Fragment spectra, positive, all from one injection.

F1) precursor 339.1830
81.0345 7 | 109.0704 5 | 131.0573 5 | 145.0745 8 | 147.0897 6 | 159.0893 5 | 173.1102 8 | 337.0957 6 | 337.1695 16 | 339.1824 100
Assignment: Tentative composition C19H23N4O2+. This scan alone may not settle the call. Eluted at 4.7 min.

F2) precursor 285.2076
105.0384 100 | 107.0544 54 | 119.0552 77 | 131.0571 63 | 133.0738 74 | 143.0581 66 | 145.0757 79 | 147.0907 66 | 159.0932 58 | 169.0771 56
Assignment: Fragments with one fitting formula: 145.0757 C9H9N2+. Eluted at 4.7 min.

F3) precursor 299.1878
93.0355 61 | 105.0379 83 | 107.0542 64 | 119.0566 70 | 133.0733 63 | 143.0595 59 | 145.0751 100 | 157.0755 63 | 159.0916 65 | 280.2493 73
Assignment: Fragments with one fitting formula: 159.0916 C10H11N2+, 157.0755 C10H9N2+. Commonly read as 159.0916 (tryptophan immonium), though other structures fit. Eluted at 4.7 min.

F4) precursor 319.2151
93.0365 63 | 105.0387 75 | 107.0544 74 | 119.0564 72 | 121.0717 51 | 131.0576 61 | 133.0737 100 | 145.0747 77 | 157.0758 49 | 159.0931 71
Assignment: Fragments with one fitting formula: 157.0758 C10H9N2+. Eluted at 4.7 min.

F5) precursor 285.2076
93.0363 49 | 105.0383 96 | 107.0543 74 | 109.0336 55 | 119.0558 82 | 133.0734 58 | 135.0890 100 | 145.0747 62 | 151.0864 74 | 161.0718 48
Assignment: Not annotated. Eluted at 4.7 min.

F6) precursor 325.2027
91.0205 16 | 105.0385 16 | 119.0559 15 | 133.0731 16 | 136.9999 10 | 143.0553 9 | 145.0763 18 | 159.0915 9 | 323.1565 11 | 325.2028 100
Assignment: Fragments with one fitting formula: 159.0915 C10H11N2+, 145.0763 C9H9N2+. Commonly read as 159.0915 (tryptophan immonium), though other structures fit. Eluted at 4.7 min.

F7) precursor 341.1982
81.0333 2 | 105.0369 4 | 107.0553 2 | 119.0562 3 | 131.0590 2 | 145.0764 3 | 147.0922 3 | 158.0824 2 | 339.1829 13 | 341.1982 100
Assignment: Fragments with one fitting formula: 147.0922 C9H11N2+, 145.0764 C9H9N2+, 81.0333 C5H5O+. Eluted at 4.7 min.

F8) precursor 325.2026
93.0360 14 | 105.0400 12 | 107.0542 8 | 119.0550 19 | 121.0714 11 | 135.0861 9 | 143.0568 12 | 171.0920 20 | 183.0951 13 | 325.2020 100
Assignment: Fragments with one fitting formula: 171.0920 C11H11N2+. Eluted at 4.7 min.

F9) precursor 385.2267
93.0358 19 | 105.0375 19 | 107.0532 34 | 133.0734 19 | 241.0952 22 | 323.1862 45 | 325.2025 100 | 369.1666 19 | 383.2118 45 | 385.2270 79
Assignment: No confident match or formula. Eluted at 4.8 min.

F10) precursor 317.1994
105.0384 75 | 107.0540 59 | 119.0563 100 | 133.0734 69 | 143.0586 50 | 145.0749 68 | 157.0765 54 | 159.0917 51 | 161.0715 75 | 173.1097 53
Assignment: Fragments with one fitting formula: 159.0917 C10H11N2+, 157.0765 C10H9N2+. Commonly read as 159.0917 (tryptophan immonium), though other structures fit. Eluted at 4.8 min.

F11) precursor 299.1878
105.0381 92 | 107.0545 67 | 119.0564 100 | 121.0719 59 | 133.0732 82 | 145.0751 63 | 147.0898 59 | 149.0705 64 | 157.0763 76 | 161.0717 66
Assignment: Fragments with one fitting formula: 157.0763 C10H9N2+. Eluted at 4.8 min.

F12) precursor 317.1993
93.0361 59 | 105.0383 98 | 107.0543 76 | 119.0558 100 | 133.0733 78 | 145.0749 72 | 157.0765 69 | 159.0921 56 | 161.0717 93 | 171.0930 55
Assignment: Fragments with one fitting formula: 159.0921 C10H11N2+, 157.0765 C10H9N2+. Commonly read as 159.0921 (tryptophan immonium), though other structures fit. Eluted at 4.8 min.

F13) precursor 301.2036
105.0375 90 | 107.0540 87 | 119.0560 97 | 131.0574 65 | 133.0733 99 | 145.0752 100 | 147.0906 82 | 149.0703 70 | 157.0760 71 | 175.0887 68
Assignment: Fragments with one fitting formula: 157.0760 C10H9N2+. Eluted at 4.8 min.

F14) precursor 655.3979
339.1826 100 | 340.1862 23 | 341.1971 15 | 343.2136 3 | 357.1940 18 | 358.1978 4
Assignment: Tentative composition C40H56NaO6+. Eluted at 4.8 min.

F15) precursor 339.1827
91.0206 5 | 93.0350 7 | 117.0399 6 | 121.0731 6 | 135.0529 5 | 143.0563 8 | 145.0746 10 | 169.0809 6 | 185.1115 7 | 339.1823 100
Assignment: No annotation. Eluted at 4.9 min.

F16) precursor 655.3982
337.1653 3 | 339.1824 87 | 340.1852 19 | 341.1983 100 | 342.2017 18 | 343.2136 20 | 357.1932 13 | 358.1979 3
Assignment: Tentative composition C40H56NaO6+. Eluted at 4.9 min.

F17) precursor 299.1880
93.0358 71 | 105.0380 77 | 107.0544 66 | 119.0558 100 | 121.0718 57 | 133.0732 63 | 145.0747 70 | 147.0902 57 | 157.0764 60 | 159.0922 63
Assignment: Fragments with one fitting formula: 159.0922 C10H11N2+, 157.0764 C10H9N2+. Commonly read as 159.0922 (tryptophan immonium), though other structures fit. Eluted at 4.9 min.

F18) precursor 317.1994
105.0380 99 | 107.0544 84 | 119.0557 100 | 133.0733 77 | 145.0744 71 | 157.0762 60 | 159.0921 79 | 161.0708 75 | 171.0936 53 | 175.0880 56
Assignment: Fragments with one fitting formula: 159.0921 C10H11N2+, 157.0762 C10H9N2+. Commonly read as 159.0921 (tryptophan immonium), though other structures fit. Eluted at 4.9 min.

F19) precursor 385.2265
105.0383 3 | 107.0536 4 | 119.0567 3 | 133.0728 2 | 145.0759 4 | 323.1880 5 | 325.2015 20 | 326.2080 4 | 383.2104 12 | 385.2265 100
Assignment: Fragments with one fitting formula: 145.0759 C9H9N2+. Eluted at 4.9 min.

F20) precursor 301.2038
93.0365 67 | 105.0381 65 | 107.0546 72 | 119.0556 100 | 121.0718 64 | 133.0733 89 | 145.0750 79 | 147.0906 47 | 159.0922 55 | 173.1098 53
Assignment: Fragments with one fitting formula: 159.0922 C10H11N2+. Commonly read as 159.0922 (tryptophan immonium), though other structures fit. Eluted at 4.9 min.

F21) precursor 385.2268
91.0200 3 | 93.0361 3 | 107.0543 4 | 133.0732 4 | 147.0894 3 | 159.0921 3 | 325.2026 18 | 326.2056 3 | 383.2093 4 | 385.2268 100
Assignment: Fragments with one fitting formula: 159.0921 C10H11N2+. Commonly read as 159.0921 (tryptophan immonium), though other structures fit. Eluted at 4.9 min.

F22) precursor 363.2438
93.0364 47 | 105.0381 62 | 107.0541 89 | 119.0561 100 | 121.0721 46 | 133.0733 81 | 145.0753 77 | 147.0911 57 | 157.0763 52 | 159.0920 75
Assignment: Fragments with one fitting formula: 159.0920 C10H11N2+, 157.0763 C10H9N2+, 147.0911 C9H11N2+. Commonly read as 159.0920 (tryptophan immonium), though other structures fit. Eluted at 4.9 min.

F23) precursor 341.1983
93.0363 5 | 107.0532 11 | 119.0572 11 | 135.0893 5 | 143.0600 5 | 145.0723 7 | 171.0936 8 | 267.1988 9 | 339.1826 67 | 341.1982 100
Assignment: Fragments with one fitting formula: 143.0600 C9H7N2+. Candidate ion formulas, none certain: C19H25N4O2+, score 0.12. Eluted at 4.9 min.

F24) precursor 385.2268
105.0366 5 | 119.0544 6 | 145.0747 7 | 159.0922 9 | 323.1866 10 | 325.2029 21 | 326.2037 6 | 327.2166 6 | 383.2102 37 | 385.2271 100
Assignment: Fragments with one fitting formula: 159.0922 C10H11N2+. Commonly read as 159.0922 (tryptophan immonium), though other structures fit. Eluted at 4.9 min.

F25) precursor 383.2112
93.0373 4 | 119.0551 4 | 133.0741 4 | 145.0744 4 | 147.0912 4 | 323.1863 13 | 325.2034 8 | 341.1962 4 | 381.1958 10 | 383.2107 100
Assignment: Fragments with one fitting formula: 147.0912 C9H11N2+. Eluted at 5.0 min.

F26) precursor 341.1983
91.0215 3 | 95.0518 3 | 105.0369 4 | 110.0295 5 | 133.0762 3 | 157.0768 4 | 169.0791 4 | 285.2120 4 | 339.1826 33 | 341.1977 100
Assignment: Fragments with one fitting formula: 133.0762 C8H9N2+. Eluted at 5.0 min.

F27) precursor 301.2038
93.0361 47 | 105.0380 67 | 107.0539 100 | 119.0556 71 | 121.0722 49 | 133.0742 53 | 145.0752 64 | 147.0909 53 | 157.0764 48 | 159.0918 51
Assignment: Fragments with one fitting formula: 159.0918 C10H11N2+, 157.0764 C10H9N2+. Commonly read as 159.0918 (tryptophan immonium), though other structures fit. Eluted at 5.0 min.

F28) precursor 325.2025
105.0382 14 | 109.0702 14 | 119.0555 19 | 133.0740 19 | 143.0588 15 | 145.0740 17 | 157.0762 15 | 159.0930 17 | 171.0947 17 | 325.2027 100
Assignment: Fragments with one fitting formula: 157.0762 C10H9N2+. Eluted at 5.0 min.

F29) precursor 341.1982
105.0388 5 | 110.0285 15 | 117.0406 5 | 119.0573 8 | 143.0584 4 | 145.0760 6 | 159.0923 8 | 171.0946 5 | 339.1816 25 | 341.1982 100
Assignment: Fragments with one fitting formula: 145.0760 C9H9N2+. Eluted at 5.0 min.

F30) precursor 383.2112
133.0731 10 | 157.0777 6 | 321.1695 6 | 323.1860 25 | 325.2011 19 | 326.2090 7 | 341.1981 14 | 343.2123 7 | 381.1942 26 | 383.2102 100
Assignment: Unknown. Eluted at 5.0 min.

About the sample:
Source: Sarcophyton glaucum
MS platform: maXis
Study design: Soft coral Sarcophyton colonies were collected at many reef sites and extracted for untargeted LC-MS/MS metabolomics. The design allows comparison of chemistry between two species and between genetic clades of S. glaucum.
Latitude and longitude as deposited: 7.26 N, 134.52 E
Genotype: clade F
Method: C18 reverse phase, ESI positive, maXis
Material: soft coral tissue, dried
Extract: dichloromethane-methanol (1:1)
Data set: Sarcophyton coral samples from Palau
